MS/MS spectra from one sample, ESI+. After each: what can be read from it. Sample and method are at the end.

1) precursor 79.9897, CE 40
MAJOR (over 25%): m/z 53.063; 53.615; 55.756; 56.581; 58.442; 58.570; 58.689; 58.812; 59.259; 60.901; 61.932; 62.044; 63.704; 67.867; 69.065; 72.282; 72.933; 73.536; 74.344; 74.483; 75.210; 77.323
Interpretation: Reads as inorganic or metal-containing ion. Estimated probability 0.65. It comes off at 6.7 min.

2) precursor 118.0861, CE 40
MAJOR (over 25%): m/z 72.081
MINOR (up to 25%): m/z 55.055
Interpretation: Ion formula C5H12NO2+; adduct and structure open. Likely class: Carboxylic acids and derivatives. Estimated probability 1.00. It comes off at 9.6 min.
Peaks:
- 55.055 C4H7+ loss of CH5NO2
- 72.081 C4H10N+ loss of CH2O2

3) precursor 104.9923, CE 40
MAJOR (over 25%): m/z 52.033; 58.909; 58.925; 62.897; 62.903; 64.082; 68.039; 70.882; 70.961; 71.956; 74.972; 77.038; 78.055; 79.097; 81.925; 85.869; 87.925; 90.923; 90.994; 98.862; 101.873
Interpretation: Reads as inorganic or metal-containing ion. Estimated probability 0.65. The spectrum may be mixed. It comes off at 2.2 min.

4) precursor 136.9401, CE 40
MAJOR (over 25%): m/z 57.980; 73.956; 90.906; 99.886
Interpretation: Reads as inorganic or metal-containing ion. Estimated probability 0.65. It comes off at 2.4 min.

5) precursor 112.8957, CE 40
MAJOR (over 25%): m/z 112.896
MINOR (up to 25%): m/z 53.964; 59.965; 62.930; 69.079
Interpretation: Reads as inorganic or metal-containing ion. Estimated probability 0.65. It comes off at 2.7 min.

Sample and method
Organism or sample type: Mus musculus
Acquired on: Thermo Q Exactive Orbitrap
Sample metadata: material: tumor interstitial fluid (pancreatic ductal adenocarcinoma); genotype: myeloid Arg1 knockout (LysM-Cre; Arg1fl/fl); chromatography: HILIC; XBridge Amide (100 x 4.6mm,3.5um)
Study: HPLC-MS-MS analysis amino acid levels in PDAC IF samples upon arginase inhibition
